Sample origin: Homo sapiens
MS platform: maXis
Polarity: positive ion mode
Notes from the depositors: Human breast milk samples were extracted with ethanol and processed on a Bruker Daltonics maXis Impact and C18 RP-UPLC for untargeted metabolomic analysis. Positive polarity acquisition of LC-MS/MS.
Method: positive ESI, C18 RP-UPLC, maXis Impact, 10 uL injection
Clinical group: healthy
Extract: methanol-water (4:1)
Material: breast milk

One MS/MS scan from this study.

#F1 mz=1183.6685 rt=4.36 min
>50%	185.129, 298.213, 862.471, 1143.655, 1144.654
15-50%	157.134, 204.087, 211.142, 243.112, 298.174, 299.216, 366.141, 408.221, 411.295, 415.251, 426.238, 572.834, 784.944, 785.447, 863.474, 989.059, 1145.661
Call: Fragments with one fitting formula: 157.134 C8H17N2O+.
